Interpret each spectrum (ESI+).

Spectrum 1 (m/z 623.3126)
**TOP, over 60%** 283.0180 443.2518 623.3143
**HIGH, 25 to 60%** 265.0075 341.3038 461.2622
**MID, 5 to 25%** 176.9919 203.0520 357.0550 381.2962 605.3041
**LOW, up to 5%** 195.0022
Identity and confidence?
Likely the lipid LPI 18:0 (C27H53O12P, [M+Na]+). RT = 19.9 min.
Annotated peaks: 623.3143: C27H53NaO12P+ precursor; 605.3041: C27H51NaO11P+ (H2O lost); 461.2622: C21H43NaO7P+; 443.2518: C21H41NaO6P+; 381.2962: C21H42NaO4+; 357.0550: C9H19NaO11P+; 341.3038: C21H41O3+; 283.0180: C6H13NaO9P+; 265.0075: C6H11NaO8P+; 203.0520: C6H12NaO6+; 176.9919: C3H7NaO5P+

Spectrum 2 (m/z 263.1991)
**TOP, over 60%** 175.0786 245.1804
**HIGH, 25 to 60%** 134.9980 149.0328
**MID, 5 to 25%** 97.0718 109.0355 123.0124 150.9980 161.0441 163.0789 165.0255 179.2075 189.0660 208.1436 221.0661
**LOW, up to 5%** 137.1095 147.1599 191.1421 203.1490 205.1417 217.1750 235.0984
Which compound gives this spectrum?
The ion is C17H27O2+. A better scan would help confirm this. Some main peaks are unassigned, so the spectrum may be mixed. RT = 20.3 min

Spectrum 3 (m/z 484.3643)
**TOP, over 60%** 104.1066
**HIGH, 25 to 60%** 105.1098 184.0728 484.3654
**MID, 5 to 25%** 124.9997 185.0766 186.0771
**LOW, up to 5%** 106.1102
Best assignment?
Likely the lipid LPC O-16:0 (C24H52NO6P, [M+H]+). What was isolated is the M+2 isotope of that ion. RT = 21.1 min

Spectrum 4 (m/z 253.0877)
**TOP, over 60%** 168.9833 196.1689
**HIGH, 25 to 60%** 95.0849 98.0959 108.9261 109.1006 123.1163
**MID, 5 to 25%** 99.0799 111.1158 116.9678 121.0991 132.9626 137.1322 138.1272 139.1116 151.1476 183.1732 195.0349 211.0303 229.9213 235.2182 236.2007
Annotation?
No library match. No confident formula. Low-mass fragments fit 139.1116 C9H15O+, 123.1163 C9H15+, 111.1158 C8H15+, 109.1006 C8H13+, 95.0849 C7H11+. RT = 20.5 min

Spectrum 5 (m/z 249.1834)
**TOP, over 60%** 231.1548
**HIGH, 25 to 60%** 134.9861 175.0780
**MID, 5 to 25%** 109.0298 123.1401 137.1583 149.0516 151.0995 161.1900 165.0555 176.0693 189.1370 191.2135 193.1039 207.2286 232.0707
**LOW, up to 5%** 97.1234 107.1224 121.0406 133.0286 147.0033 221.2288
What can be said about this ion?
The ion is C16H25O2+. A better scan would help confirm this. Some main peaks are unassigned, so the spectrum may be mixed. RT = 21.4 min

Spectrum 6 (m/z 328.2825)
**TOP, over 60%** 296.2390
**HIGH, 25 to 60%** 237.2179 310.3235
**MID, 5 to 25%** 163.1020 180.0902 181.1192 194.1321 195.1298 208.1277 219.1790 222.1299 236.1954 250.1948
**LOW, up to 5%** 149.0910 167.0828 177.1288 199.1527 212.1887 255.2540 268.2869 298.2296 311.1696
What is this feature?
Ion formula probably C19H38NO3+. Some main peaks are unassigned, so the spectrum may be mixed. RT = 19.6 min

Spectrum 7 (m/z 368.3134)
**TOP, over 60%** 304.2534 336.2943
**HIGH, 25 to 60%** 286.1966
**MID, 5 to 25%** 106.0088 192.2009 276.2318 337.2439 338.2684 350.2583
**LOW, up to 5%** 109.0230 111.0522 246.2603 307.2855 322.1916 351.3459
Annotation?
The ion is C22H42NO3+. A better scan would help confirm this. Some main peaks are unassigned, so the spectrum may be mixed. RT = 19.8 min

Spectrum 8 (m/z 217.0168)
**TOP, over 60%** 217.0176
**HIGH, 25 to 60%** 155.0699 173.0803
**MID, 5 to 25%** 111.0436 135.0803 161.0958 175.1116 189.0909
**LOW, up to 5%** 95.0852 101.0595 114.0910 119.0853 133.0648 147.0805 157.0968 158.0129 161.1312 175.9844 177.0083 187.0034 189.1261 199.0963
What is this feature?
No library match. No confident formula. RT = 20.4 min

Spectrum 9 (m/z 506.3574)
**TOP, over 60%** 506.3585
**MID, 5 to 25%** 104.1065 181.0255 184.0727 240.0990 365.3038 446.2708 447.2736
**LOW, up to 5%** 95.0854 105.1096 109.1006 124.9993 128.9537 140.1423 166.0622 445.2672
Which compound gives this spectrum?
Ion C26H53NO6P+, likely [M+H]+ of C26H52NO6P; structure open. RT = 21.4 min.
Annotated peaks: 506.3585: C26H53NO6P+ precursor; 365.3038: C23H41O3+; 240.0990: C8H19NO5P+; 184.0727: C5H15NO4P+; 181.0255: C5H10O5P+; 124.9993: C2H6O4P+; 104.1065: C5H14NO+; 95.0854: C7H11+

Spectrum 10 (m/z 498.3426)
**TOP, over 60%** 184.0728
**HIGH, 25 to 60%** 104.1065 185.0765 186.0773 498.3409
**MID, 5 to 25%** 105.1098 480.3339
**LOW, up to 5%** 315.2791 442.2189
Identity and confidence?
Ion formula probably C24H51NO7P+. What was isolated is the M+2 isotope of that ion. RT = 19.0 min

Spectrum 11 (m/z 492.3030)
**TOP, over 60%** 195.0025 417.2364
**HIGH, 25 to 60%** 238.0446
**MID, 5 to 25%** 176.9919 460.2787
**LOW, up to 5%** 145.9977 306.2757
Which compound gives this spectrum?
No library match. Ranked ion formulas (unconfirmed): C22H48NNaO7P+ 0.41. Losses from the precursor: CH4O to 460.2787. RT = 21.1 min

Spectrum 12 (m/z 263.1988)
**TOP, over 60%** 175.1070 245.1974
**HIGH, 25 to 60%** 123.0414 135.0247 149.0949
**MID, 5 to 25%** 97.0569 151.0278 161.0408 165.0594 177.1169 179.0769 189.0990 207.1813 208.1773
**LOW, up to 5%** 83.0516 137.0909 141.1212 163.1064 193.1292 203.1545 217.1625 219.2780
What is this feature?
The ion is C17H27O2+. A better scan would help confirm this. Some main peaks are unassigned, so the spectrum may be mixed. RT = 19.2 min

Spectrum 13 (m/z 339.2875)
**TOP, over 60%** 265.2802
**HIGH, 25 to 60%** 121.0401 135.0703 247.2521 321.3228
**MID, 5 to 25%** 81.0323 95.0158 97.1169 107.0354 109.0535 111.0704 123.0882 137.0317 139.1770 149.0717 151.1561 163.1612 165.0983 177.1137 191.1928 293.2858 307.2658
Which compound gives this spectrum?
The ion is C21H39O3+. A better scan would help confirm this. Some main peaks are unassigned, so the spectrum may be mixed. RT = 19.5 min

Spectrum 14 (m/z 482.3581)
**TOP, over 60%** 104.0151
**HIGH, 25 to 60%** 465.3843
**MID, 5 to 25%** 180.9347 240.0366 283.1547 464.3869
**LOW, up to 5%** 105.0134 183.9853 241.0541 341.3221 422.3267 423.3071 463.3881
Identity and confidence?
The ion is C24H53NO6P+. A better scan would help confirm this. Some main peaks are unassigned, so the spectrum may be mixed. RT = 20.9 min

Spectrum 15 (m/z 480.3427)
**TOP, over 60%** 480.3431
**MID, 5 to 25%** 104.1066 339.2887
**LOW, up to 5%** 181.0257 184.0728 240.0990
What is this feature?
Ion C24H51NO6P+, likely [M+H]+ of C24H50NO6P; structure open. Class: Glycerophospholipids. RT = 21.5 min.
Annotated peaks: 480.3431: C24H51NO6P+ precursor; 339.2887: C21H39O3+; 240.0990: C8H19NO5P+; 184.0728: C5H15NO4P+; 181.0257: C5H10O5P+; 104.1066: C5H14NO+

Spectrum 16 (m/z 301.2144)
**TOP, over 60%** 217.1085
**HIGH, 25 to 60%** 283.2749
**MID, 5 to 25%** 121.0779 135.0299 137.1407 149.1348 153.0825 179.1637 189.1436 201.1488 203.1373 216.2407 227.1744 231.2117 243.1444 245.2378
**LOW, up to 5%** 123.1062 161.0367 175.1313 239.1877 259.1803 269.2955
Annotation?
The ion is C20H29O2+. A better scan would help confirm this. Some main peaks are unassigned, so the spectrum may be mixed. RT = 21.0 min

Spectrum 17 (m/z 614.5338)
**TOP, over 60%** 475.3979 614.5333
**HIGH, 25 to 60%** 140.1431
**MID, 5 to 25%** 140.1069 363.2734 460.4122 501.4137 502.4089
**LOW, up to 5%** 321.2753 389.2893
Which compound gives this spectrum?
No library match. Ranked ion formulas (unconfirmed): C36H72NO6+ 0.43. Low-mass fragments fit 140.1431 C9H18N+, 140.1069 C8H14NO+. RT = 21.7 min

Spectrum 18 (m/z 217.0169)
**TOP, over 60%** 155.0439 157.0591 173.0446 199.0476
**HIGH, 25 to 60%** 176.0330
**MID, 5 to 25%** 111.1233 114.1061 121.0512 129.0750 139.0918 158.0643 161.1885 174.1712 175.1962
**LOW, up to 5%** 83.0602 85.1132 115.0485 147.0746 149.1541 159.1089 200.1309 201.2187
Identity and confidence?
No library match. No confident formula. RT = 21.3 min

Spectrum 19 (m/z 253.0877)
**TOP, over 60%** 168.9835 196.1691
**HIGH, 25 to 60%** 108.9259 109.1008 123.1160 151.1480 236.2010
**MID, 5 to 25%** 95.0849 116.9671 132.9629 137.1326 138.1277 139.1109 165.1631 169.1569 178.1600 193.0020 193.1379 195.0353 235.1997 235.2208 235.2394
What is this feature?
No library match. No confident formula. Low-mass fragments fit 123.1160 C9H15+, 109.1008 C8H13+, 95.0849 C7H11+. RT = 21.6 min

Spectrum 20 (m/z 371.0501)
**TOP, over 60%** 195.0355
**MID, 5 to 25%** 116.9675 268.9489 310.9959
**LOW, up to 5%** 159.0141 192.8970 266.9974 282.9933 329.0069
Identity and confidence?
Likely metal adduct ion. A better scan would help confirm this. RT = 19.3 min

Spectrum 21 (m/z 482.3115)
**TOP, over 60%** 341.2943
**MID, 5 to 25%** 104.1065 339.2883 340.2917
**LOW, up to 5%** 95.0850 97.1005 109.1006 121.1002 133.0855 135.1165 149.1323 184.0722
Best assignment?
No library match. No confident formula. Losses from the precursor: C2H8NO4P to 341.2943. Low-mass fragments fit 104.1065 C5H14NO+. RT = 19.9 min

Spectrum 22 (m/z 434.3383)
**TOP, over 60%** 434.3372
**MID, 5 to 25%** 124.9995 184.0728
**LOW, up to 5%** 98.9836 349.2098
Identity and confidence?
Ion C23H49NO4P+, likely [M+H]+ of C23H48NO4P; structure open. Class: Organonitrogen compounds. RT = 21.7 min.
Annotated peaks: 434.3372: C23H49NO4P+ precursor; 184.0728: C5H15NO4P+; 124.9995: C2H6O4P+; 98.9836: H4O4P+
Chance of each structure for C23H48NO4P [M+H]+: oleylphosphocholine, CCCCCCCCC=CCCCCCCCCOP(=O)([O-])OCC[N+](C)(C)C (0.30); not listed (0.70)

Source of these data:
Species: Homo sapiens
Acquired on: LTQ Orbitrap Velos
Study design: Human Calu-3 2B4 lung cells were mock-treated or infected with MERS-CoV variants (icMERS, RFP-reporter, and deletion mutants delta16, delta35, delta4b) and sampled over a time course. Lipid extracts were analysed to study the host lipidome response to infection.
Material: Calu-3 2B4 cells
Time: 0 hours
Method: lipidomics, positive mode
Treatment: MERS-CoV delta35 mutant infection
Data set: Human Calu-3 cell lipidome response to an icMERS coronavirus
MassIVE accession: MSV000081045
